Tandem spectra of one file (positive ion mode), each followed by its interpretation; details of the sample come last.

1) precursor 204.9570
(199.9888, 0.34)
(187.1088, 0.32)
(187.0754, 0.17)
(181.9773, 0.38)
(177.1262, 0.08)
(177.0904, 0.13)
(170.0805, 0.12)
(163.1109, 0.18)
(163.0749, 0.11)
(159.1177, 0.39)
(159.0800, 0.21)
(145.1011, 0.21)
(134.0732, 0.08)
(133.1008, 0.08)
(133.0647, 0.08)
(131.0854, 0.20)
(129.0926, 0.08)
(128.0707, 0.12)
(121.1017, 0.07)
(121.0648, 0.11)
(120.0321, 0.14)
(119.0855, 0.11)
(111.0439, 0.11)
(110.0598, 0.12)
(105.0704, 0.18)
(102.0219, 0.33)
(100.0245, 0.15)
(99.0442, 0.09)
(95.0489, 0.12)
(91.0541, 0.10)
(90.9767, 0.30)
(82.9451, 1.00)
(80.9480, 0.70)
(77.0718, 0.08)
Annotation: Reads as inorganic or metal-containing ion. A better scan would help confirm this. Eluted at 0.6 min.

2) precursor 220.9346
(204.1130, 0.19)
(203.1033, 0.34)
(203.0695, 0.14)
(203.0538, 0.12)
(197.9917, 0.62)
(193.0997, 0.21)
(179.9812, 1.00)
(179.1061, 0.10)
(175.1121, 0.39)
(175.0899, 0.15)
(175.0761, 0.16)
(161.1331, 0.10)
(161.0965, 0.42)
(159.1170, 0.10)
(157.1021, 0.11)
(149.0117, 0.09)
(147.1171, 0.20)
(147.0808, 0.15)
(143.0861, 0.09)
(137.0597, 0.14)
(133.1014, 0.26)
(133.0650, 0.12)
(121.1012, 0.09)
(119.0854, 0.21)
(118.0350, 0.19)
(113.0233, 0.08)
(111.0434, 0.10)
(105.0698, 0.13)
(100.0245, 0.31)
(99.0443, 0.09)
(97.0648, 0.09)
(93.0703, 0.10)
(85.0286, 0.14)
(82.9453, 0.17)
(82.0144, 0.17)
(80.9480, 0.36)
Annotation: Reads as inorganic or metal-containing ion. A better scan would help confirm this. Eluted at 0.6 min.

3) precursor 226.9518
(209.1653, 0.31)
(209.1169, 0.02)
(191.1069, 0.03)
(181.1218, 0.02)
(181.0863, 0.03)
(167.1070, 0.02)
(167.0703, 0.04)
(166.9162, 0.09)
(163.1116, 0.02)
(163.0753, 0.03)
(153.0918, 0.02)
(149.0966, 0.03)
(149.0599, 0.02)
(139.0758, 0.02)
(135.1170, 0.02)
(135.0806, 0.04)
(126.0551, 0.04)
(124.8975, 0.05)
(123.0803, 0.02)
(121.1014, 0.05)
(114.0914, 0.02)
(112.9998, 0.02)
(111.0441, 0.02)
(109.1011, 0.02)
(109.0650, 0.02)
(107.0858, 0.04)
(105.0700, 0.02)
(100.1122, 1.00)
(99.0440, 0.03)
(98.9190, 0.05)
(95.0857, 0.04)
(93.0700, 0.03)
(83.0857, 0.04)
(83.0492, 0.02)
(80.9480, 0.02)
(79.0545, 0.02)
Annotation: Likely salt cluster ion: C3H3O6Na4+. A better scan would help confirm this. Eluted at 0.6 min.

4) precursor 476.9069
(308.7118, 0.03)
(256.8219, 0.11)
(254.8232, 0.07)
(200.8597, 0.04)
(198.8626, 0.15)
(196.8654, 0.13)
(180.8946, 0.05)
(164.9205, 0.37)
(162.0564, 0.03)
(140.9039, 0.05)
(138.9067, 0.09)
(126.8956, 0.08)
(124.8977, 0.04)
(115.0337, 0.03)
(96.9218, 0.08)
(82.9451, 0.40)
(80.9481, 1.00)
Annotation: Reads as inorganic or metal-containing ion. Eluted at 0.6 min.

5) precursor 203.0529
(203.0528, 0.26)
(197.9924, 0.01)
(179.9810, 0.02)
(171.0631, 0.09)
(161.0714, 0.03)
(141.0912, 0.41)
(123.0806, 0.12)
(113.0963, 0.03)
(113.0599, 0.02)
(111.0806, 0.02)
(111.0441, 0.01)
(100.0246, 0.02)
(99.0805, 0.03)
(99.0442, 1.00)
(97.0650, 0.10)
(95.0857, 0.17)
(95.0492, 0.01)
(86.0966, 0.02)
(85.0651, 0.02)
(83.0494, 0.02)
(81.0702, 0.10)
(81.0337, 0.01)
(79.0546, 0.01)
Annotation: Ion formula probably C6H12NaO6+. A better scan would help confirm this. Eluted at 0.7 min.
Peak formulas, by exact mass: m/z 99.0442 C5H7O2+ | m/z 203.0528 C6H12NaO6+ (precursor)

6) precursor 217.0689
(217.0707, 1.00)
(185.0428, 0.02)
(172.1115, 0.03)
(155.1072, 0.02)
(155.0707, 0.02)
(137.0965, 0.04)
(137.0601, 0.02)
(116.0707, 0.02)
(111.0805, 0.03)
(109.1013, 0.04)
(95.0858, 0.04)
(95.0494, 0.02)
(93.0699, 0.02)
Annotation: Ion formula probably C7H14NaO6+. A better scan would help confirm this. Eluted at 0.7 min.

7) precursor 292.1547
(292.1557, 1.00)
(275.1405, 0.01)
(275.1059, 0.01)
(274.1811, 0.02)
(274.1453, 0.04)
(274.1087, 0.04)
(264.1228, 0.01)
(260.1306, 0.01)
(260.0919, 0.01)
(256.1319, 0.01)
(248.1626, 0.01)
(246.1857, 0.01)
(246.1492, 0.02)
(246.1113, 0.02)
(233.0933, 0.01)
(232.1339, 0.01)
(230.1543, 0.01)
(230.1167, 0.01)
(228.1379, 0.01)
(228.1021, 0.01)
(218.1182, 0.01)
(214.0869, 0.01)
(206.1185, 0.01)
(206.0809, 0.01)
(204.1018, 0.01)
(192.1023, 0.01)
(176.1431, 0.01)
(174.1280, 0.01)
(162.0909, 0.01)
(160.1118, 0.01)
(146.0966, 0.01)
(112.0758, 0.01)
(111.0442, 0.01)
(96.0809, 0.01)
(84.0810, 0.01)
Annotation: Composition C16H22NO4+; not identified further. Eluted at 0.7 min.

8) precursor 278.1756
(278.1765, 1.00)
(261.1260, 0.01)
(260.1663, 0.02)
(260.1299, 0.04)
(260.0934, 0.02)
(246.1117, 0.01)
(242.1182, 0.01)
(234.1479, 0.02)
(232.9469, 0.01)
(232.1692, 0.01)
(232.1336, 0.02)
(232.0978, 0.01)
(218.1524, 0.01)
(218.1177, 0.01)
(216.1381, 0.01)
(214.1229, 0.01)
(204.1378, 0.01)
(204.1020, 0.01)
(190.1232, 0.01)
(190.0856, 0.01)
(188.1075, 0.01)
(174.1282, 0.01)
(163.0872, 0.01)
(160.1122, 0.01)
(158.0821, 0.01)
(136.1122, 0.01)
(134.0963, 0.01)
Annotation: Ion formula probably C16H24NO3+. Eluted at 0.7 min.

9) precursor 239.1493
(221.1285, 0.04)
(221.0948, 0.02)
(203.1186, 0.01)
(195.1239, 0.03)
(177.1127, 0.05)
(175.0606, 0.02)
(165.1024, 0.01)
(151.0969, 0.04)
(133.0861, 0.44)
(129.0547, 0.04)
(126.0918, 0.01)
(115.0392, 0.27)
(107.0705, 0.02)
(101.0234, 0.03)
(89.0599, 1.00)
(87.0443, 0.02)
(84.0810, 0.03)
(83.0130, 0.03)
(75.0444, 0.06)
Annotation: Likely pentaethylene glycol, OCCOCCOCCOCCOCCO (C10H22O6, [M+H]+). Class: Organooxygen compounds. Eluted at 0.7 min.
Peak formulas, by exact mass: m/z 75.0444 C3H7O2+ | m/z 89.0599 C4H9O2+ | m/z 115.0392 C5H7O3+ | m/z 133.0861 C6H13O3+ | m/z 177.1127 C8H17O4+ (C2H6O2 lost)
Structure candidates for C10H22O6 [M+H]+, most likely first: pentaethylene glycol, OCCOCCOCCOCCOCCO: 0.86 | other: 0.14

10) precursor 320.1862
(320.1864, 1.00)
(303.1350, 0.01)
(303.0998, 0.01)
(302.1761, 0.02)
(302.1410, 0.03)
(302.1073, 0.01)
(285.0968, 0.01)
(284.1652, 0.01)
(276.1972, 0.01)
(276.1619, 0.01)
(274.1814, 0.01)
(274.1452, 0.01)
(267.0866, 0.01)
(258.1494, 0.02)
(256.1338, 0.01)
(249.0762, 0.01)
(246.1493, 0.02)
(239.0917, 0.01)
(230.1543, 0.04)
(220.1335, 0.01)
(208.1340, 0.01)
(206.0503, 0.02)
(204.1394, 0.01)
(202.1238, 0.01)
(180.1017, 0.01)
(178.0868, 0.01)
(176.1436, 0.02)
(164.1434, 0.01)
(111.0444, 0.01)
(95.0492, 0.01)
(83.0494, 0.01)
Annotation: Ion formula probably C18H26NO4+. Eluted at 0.7 min.
Peak formulas, by exact mass: m/z 83.0494 C5H7O+ | m/z 95.0492 C6H7O+ | m/z 111.0444 C6H7O2+ | m/z 164.1434 C11H18N+ | m/z 176.1436 C12H18N+ | m/z 178.0868 C10H12NO2+ | m/z 180.1017 C10H14NO2+ | m/z 202.1238 C13H16NO+ | m/z 204.1394 C13H18NO+ | m/z 208.1340 C12H18NO2+ | m/z 220.1335 C13H18NO2+ | m/z 230.1543 C15H20NO+ (C3H6O3 lost) | m/z 246.1493 C15H20NO2+ (C3H6O2 lost) | m/z 256.1338 C16H18NO2+ (C2H8O2 lost) | m/z 258.1494 C16H20NO2+ (C2H6O2 lost) | m/z 274.1814 C17H24NO2+ (CH2O2 lost) | m/z 284.1652 C18H22NO2+ (2 H2O lost) | m/z 302.1761 C18H24NO3+ (H2O lost) | m/z 320.1864 C18H26NO4+ (precursor)

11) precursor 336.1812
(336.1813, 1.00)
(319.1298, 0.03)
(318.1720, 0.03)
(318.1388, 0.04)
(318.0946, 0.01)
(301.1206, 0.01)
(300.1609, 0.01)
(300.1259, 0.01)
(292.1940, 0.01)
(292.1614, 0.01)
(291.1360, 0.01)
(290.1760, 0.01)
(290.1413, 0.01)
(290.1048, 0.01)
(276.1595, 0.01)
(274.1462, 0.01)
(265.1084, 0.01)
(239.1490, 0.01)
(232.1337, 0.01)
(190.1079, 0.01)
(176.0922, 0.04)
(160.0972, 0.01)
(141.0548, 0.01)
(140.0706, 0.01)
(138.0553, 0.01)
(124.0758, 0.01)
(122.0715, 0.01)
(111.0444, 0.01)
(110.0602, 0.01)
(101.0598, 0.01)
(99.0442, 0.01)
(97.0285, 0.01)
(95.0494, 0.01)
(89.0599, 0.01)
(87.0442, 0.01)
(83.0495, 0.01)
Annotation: C18H26NO5+; most likely C18H25NO5 as [M+H]+. No structure assigned. A better scan would help confirm this. Eluted at 0.7 min.
Peak formulas, by exact mass: m/z 83.0495 C5H7O+ | m/z 87.0442 C4H7O2+ | m/z 95.0494 C6H7O+ | m/z 97.0285 C5H5O2+ | m/z 99.0442 C5H7O2+ | m/z 101.0598 C5H9O2+ | m/z 110.0602 C6H8NO+ | m/z 111.0444 C6H7O2+ | m/z 124.0758 C7H10NO+ | m/z 138.0553 C7H8NO2+ | m/z 140.0706 C7H10NO2+ | m/z 141.0548 C7H9O3+ | m/z 160.0972 C7H14NO3+ | m/z 176.0922 C7H14NO4+ | m/z 190.1079 C8H16NO4+ | m/z 232.1337 C14H18NO2+ | m/z 265.1084 C14H17O5+ (C4H9N lost) | m/z 276.1595 C16H22NO3+ (C2H4O2 lost) | m/z 290.1760 C17H24NO3+ (CH2O2 lost) | m/z 336.1813 C18H26NO5+ (precursor)

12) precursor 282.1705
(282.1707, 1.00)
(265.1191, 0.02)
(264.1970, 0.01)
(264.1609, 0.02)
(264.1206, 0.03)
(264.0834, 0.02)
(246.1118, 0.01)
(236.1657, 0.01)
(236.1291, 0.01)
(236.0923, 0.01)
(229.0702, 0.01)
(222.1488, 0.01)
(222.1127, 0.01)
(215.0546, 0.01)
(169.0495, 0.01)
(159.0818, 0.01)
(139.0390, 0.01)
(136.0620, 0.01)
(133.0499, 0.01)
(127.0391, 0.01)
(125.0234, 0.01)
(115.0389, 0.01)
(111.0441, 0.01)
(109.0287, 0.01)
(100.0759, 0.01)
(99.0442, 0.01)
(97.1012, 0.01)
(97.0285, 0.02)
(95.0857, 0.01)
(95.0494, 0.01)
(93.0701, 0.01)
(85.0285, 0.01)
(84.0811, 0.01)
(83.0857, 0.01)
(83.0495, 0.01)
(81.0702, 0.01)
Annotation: Composition C15H24NO4+; not identified further. Eluted at 0.8 min.
Peak formulas, by exact mass: m/z 81.0702 C6H9+ | m/z 83.0495 C5H7O+ | m/z 83.0857 C6H11+ | m/z 84.0811 C5H10N+ | m/z 85.0285 C4H5O2+ | m/z 93.0701 C7H9+ | m/z 95.0494 C6H7O+ | m/z 95.0857 C7H11+ | m/z 97.0285 C5H5O2+ | m/z 97.1012 C7H13+ | m/z 99.0442 C5H7O2+ | m/z 100.0759 C5H10NO+ | m/z 109.0287 C6H5O2+ | m/z 111.0441 C6H7O2+ | m/z 115.0389 C5H7O3+ | m/z 125.0234 C6H5O3+ | m/z 127.0391 C6H7O3+ | m/z 133.0499 C5H9O4+ | m/z 139.0390 C7H7O3+ | m/z 169.0495 C8H9O4+ | m/z 222.1127 C12H16NO3+ (C3H8O lost) | m/z 222.1488 C13H20NO2+ (C2H4O2 lost) | m/z 236.1291 C13H18NO3+ (C2H6O lost) | m/z 236.1657 C14H22NO2+ (CH2O2 lost) | m/z 282.1707 C15H24NO4+ (precursor)

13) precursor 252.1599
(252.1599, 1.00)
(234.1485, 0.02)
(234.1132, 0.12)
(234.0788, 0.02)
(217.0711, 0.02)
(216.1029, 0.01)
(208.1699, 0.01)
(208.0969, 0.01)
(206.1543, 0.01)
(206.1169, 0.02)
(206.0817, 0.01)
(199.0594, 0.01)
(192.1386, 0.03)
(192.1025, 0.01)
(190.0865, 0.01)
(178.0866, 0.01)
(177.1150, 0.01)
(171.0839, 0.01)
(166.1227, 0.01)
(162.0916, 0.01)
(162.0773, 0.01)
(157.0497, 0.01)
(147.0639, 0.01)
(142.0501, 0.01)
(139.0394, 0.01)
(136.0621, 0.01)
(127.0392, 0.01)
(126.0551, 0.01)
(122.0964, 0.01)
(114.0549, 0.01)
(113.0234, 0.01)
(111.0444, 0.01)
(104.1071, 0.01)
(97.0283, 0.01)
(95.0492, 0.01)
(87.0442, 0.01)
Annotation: Ion formula probably C14H22NO3+. A better scan would help confirm this. Eluted at 0.8 min.

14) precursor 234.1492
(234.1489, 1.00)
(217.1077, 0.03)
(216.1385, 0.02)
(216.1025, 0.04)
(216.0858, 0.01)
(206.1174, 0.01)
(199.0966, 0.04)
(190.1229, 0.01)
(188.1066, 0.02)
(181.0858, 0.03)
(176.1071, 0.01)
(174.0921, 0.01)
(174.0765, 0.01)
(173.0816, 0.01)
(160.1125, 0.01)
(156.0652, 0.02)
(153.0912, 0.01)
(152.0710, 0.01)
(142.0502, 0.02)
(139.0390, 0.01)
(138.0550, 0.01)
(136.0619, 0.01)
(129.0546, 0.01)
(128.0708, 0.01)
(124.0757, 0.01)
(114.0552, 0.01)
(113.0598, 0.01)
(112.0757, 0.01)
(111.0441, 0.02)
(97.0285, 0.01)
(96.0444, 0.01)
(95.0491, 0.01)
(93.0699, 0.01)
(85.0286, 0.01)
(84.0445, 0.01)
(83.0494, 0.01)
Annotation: Ion formula probably C14H20NO2+. A better scan would help confirm this. Eluted at 0.8 min.
Peak formulas, by exact mass: m/z 83.0494 C5H7O+ | m/z 84.0445 C4H6NO+ | m/z 85.0286 C4H5O2+ | m/z 93.0699 C7H9+ | m/z 95.0491 C6H7O+ | m/z 96.0444 C5H6NO+ | m/z 97.0285 C5H5O2+ | m/z 111.0441 C6H7O2+ | m/z 112.0757 C6H10NO+ | m/z 113.0598 C6H9O2+ | m/z 114.0552 C5H8NO2+ | m/z 124.0757 C7H10NO+ | m/z 128.0708 C6H10NO2+ | m/z 138.0550 C7H8NO2+ (C7H12 lost) | m/z 152.0710 C8H10NO2+ (C6H10 lost) | m/z 153.0912 C9H13O2+ (C5H7N lost) | m/z 160.1125 C11H14N+ (C3H6O2 lost) | m/z 174.0921 C11H12NO+ (C3H8O lost) | m/z 176.1071 C11H14NO+ (C3H6O lost) | m/z 188.1066 C12H14NO+ (C2H6O lost) | m/z 190.1229 C12H16NO+ (C2H4O lost) | m/z 206.1174 C12H16NO2+ (C2H4 lost) | m/z 216.1385 C14H18NO+ (H2O lost) | m/z 234.1489 C14H20NO2+ (precursor)

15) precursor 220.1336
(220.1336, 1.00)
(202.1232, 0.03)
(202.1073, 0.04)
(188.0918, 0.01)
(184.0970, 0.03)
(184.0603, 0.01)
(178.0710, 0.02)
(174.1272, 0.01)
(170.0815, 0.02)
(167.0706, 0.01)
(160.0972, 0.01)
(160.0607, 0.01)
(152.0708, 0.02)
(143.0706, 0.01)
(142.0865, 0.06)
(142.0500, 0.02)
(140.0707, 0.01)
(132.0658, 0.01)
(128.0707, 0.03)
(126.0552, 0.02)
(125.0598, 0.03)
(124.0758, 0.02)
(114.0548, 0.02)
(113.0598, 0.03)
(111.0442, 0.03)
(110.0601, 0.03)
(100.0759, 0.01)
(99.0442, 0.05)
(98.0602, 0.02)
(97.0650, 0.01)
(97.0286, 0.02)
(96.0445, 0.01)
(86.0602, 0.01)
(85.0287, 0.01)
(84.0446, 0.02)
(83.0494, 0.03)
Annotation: C13H18NO2+; most likely C13H17NO2 as [M+H]+. No structure assigned. Eluted at 0.8 min.
Peak formulas, by exact mass: m/z 83.0494 C5H7O+ | m/z 84.0446 C4H6NO+ | m/z 85.0287 C4H5O2+ | m/z 86.0602 C4H8NO+ | m/z 96.0445 C5H6NO+ | m/z 97.0286 C5H5O2+ | m/z 97.0650 C6H9O+ | m/z 98.0602 C5H8NO+ | m/z 99.0442 C5H7O2+ | m/z 100.0759 C5H10NO+ | m/z 110.0601 C6H8NO+ | m/z 111.0442 C6H7O2+ | m/z 113.0598 C6H9O2+ | m/z 114.0548 C5H8NO2+ | m/z 124.0758 C7H10NO+ (C6H8O lost) | m/z 125.0598 C7H9O2+ (C6H9N lost) | m/z 126.0552 C6H8NO2+ (C7H10 lost) | m/z 128.0707 C6H10NO2+ (C7H8 lost) | m/z 140.0707 C7H10NO2+ (C6H8 lost) | m/z 142.0865 C7H12NO2+ (C6H6 lost) | m/z 152.0708 C8H10NO2+ (C5H8 lost) | m/z 174.1272 C12H16N+ (CH2O2 lost) | m/z 202.1232 C13H16NO+ (H2O lost) | m/z 220.1336 C13H18NO2+ (precursor)

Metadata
Source given for the study: environmental samples
Instrument: Q Exactive
Study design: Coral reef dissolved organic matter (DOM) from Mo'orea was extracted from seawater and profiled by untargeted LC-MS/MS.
Method: Q Exactive LC-MS/MS, PPL extract
Material: seawater DOM (PPL extract)
Setting: coral reef, Mo'orea
Title: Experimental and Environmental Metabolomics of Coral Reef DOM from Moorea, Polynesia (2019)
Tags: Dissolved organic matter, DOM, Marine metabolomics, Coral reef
